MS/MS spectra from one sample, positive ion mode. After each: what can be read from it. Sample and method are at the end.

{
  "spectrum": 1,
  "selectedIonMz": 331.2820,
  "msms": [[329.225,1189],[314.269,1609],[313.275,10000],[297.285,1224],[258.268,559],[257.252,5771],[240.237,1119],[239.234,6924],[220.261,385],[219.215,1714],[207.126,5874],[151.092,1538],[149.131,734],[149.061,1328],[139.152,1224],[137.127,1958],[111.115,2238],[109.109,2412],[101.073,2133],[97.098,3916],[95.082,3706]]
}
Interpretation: A weak lead: MG 16:0, C19H38O4, [M+H]+. Much of the strong signal is not assigned to this ion. Retention time: 7.0 min.

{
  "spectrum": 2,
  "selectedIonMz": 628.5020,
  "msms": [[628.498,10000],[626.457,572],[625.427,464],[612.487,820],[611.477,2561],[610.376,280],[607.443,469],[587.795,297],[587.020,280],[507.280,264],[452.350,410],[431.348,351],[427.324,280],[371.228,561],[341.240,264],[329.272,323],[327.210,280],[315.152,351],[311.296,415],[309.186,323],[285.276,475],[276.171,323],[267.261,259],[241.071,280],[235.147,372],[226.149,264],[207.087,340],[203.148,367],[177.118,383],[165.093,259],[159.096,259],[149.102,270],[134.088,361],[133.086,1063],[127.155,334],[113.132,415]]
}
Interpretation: Tentative composition C32H70NO10+. This scan alone may not settle the call. Retention time: 7.2 min.

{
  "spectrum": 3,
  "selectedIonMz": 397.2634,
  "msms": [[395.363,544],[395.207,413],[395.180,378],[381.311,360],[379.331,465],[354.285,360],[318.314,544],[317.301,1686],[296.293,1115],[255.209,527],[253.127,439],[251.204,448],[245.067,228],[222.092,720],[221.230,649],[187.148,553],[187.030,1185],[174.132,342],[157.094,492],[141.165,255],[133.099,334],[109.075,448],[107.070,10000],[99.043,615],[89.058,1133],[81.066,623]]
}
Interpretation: Tentative composition C19H41O6S+. This ion alone may not settle the call. Retention time: 7.0 min.
Peak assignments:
m/z 187.148 C14H19+
m/z 107.070 C4H11O3+
m/z 99.043 C5H7O2+

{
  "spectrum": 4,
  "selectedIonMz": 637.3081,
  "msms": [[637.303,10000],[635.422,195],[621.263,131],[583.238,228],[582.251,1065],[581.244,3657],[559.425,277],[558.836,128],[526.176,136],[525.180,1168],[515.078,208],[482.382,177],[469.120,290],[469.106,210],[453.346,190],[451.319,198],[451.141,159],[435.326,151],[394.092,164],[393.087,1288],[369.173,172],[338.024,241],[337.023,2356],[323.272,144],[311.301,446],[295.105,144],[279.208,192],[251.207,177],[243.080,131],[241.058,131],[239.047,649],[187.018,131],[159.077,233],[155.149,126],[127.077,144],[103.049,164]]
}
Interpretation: Tentative composition C33H51O8P2+. Retention time: 7.4 min.
Ranked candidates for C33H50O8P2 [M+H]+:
CC(C)(C)c1ccc(OP2(=O)OCC3(CO2)COP(=O)(Oc2ccc(C(C)(C)C)cc2C(C)(C)C)OC3)c(C(C)(C)C)c1 (0.47)
other (0.53)
Peak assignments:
m/z 637.303 precursor
m/z 582.251 C29H44O8P2+•
m/z 581.244 C29H43O8P2+ loss of C4H8
m/z 525.180 C25H35O8P2+ loss of C8H16
m/z 469.120 C21H27O8P2+ loss of C12H24
m/z 451.141 C22H29O6P2+ loss of C11H22O2
m/z 393.087 C15H23O8P2+
m/z 369.173 C19H31O3P2+
m/z 337.023 C11H15O8P2+
m/z 279.208 C14H32O3P+

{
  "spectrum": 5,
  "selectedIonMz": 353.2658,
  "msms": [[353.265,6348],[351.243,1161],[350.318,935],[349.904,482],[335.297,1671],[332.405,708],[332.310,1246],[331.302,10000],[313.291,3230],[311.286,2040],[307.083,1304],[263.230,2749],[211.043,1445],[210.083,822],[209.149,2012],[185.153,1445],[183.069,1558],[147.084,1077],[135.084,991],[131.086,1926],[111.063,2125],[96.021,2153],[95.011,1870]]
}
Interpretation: The ion is C19H38NaO4+. This ion alone may not settle the call. Much of the strong signal is not assigned to this ion. Retention time: 7.0 min.

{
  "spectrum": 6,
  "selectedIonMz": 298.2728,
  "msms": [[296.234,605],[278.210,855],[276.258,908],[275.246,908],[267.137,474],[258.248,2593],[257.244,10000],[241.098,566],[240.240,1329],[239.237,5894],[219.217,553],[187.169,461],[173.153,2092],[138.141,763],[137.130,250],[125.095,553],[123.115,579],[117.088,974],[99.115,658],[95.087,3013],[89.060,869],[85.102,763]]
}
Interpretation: The ion is C18H36NO2+. This scan alone may not settle the call. Much of the strong signal is not assigned to this ion. Retention time: 7.5 min.

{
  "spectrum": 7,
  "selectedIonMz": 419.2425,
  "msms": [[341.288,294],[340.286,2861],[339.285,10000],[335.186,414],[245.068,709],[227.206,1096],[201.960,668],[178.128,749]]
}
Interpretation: Likely formula C19H40O6S ([M+Na]+, ion C19H40NaO6S+). This scan alone may not settle the call. Retention time: 7.0 min.
Ranked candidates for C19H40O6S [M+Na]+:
[(2R)-3-hexadecoxy-2-hydroxypropyl] hydrogen sulfate, CCCCCCCCCCCCCCCCOCC(O)COS(=O)(=O)O (0.08)
2-(2-pentadecoxyethoxy)ethyl hydrogen sulfate, CCCCCCCCCCCCCCCOCCOCCOS(=O)(=O)O (0.07)
1,3-bis(2-ethylhexoxy)propan-2-yl hydrogen sulfate, CCCCC(CC)COCC(COCC(CC)CCCC)OS(=O)(=O)O (0.06)
1,3-bis(6-methylheptoxy)propan-2-yl hydrogen sulfate, CC(C)CCCCCOCC(COCCCCCC(C)C)OS(=O)(=O)O (0.03)
other (0.76)
Peak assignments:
m/z 339.285 C19H40NaO3+ loss of SO3
m/z 335.186 C16H31O5S+ loss of C3H9NaO

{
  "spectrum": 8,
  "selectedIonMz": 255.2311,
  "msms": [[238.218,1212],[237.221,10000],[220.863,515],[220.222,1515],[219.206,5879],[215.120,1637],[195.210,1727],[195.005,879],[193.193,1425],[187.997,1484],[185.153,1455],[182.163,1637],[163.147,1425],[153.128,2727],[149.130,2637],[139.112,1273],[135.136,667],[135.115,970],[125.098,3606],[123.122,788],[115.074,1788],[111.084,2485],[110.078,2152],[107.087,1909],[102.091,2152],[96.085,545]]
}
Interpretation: Likely formula C16H30O2 ([M+H]+, ion C16H31O2+). Much of the strong signal is not assigned to this ion. Retention time: 7.1 min.

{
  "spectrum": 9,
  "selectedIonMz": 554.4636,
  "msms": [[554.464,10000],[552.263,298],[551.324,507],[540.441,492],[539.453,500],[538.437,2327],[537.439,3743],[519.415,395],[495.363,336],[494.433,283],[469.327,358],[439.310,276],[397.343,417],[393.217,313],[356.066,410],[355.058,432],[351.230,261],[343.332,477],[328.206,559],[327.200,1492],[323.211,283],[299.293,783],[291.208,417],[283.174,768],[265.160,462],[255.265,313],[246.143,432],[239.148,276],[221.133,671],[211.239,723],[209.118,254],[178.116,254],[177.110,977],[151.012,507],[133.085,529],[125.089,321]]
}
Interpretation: Tentative composition C29H64NO8+. This ion alone may not settle the call. Retention time: 7.5 min.

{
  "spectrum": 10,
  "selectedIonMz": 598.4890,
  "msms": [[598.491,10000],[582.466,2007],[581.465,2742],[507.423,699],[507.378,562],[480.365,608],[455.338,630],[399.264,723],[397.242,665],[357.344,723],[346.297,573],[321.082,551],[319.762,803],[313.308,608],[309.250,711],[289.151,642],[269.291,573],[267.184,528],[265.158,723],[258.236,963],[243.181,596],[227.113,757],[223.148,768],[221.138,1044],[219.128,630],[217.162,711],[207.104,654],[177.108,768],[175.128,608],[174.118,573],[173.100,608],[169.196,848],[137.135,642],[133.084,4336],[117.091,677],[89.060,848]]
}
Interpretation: Tentative composition C31H68NO9+. Retention time: 7.5 min.

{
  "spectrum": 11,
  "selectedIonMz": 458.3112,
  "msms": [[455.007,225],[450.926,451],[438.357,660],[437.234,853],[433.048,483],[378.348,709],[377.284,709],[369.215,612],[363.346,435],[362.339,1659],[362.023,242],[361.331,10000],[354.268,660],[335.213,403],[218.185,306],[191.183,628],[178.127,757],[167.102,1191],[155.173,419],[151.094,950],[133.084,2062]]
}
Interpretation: Tentatively 2-[2-(2-pentadecoxyethoxy)ethoxy]ethyl hydrogen sulfate, CCCCCCCCCCCCCCCOCCOCCOCCOS(=O)(=O)O or a related isomer (C21H44O7S, [M+NH4]+). This scan alone may not settle the call. Retention time: 7.1 min.
Ranked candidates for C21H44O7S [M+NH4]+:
2-[2-(2-pentadecoxyethoxy)ethoxy]ethyl hydrogen sulfate, CCCCCCCCCCCCCCCOCCOCCOCCOS(=O)(=O)O (0.52)
other (0.48)
Peak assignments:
m/z 361.331 C21H45O4+ loss of H3NO3S
m/z 178.127 C8H20NOS+

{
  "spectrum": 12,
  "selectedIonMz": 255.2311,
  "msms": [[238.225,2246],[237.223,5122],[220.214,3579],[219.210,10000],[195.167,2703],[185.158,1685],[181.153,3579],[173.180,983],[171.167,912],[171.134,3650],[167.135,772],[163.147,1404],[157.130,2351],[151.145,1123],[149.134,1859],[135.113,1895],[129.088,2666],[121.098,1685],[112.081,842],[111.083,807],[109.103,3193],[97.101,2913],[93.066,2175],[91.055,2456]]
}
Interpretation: Likely formula C16H30O2 ([M+H]+, ion C16H31O2+). Much of the strong signal is not assigned to this ion. Retention time: 7.1 min.

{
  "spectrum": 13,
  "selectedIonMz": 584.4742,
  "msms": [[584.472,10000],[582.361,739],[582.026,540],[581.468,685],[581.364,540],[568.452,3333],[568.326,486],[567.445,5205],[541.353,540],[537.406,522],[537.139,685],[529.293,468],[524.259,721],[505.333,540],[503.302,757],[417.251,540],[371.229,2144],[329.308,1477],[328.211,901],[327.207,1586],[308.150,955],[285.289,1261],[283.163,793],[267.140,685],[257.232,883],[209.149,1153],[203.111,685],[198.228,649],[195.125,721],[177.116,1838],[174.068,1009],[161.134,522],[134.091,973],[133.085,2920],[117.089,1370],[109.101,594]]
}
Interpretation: Tentative composition C30H66NO9+. This scan alone may not settle the call. Retention time: 7.2 min.

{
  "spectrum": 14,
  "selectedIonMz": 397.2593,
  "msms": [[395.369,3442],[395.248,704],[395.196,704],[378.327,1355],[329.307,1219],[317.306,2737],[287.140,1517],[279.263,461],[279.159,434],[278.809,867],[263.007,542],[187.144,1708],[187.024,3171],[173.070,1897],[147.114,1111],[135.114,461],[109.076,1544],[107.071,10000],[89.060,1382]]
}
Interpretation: The ion is C19H41O6S+. This scan alone may not settle the call. Retention time: 7.0 min.

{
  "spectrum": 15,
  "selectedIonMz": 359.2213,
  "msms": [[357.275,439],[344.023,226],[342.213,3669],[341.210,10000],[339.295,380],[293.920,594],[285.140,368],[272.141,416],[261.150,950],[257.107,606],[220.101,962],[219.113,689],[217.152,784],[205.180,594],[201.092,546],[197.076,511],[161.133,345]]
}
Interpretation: Likely formula C22H30O4 ([M+H]+, ion C22H31O4+). This scan alone may not settle the call. Retention time: 7.3 min.
Ranked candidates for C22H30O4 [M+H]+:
Cannabidiolic acid, C=C(C)C1CCC(C)=CC1c1c(O)cc(CCCCC)c(C(=O)O)c1O (0.19)
delta(9)-Tetrahydrocannabinolic acid, CCCCCc1cc2c(c(O)c1C(=O)O)C1C=C(C)CCC1C(C)(C)O2 (0.03)
other (0.78)
Peak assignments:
m/z 341.210 C22H29O3+ loss of H2O
m/z 261.150 C16H21O3+ loss of C6H10O
m/z 205.180 C11H25O3+ loss of C11H6O
m/z 201.092 C13H13O2+ loss of C9H18O2

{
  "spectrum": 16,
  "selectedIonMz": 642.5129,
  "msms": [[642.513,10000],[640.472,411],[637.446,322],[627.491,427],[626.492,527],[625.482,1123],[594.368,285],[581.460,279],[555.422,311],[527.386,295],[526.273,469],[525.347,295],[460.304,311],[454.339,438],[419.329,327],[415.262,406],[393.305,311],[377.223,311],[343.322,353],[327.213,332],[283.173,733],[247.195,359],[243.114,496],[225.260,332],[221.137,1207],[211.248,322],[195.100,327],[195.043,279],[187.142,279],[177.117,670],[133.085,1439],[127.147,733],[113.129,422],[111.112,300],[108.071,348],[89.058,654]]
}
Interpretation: Tentative composition C33H72NO10+. Retention time: 7.5 min.

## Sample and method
Organism or sample type: Homo sapiens
MS platform: maXis
Preparation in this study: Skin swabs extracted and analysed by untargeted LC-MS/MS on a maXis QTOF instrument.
Material: skin swab
Clinical group: psoriasis
Data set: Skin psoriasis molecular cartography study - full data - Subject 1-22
